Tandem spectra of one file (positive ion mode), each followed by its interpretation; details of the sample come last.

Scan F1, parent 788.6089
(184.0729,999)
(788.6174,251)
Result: Tentative composition C44H85NO8P+. What was isolated is the M+2 isotope of that ion. tR 419 s.

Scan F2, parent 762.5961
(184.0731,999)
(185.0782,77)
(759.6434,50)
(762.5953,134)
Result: Probably PC 34:0, C42H84NO8P, as [M+H]+. tR 395 s.
Peaks:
762.5953 = precursor
184.0731 = C5H15NO4P+

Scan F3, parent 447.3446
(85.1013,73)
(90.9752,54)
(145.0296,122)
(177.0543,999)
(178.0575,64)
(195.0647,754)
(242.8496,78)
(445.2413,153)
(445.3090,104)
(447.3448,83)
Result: Tentative composition C28H47O4+. A better scan would help confirm this. tR 542 s.
Peaks:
447.3448 = precursor
195.0647 = C10H11O4+
177.0543 = C10H9O3+
145.0296 = C9H5O2+
85.1013 = C6H13+
Structure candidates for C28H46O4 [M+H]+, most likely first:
0.14 octadecyl (E)-3-(4-hydroxy-3-methoxyphenyl)prop-2-enoate, CCCCCCCCCCCCCCCCCCOC(=O)C=Cc1ccc(O)c(OC)c1
0.10 COc1cc(C=CC(=O)OCCCCCCCCCCCCCCCC(C)C)ccc1O
0.03 octadecyl (E)-3-(3-hydroxy-4-methoxyphenyl)prop-2-enoate, CCCCCCCCCCCCCCCCCCOC(=O)C=Cc1ccc(OC)c(O)c1
0.73 not listed

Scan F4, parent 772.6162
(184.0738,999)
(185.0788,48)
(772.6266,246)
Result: Tentatively the lipid PC O-36:2 (C44H86NO7P, [M+H]+). tR 407 s.
Peaks:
772.6266 = precursor
184.0738 = C5H15NO4P+

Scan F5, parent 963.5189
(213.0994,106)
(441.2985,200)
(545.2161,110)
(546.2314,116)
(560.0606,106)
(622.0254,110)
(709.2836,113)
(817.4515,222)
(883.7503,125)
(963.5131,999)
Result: Ion formula C45H80NaO20+; adduct and structure open. Another ion of the same compound would help confirm this. tR 282 s.

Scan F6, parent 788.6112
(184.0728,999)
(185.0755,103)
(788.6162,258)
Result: Likely formula C44H86NO8P ([M+H]+, ion C44H87NO8P+). A better scan would help confirm this. tR 392 s.
Peaks:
788.6162 = precursor
184.0728 = C5H15NO4P+

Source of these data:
Organism: Homo sapiens
MS platform: impact
Preparation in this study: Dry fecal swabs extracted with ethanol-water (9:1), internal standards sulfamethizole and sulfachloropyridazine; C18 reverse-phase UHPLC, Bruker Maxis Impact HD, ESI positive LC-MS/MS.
Sample: clinical group: healthy; extract: ethanol-water (9:1); material: feces; time: day 24; method: C18 reverse phase, ESI positive, Maxis Impact HD
Project: Malawi Legume Study
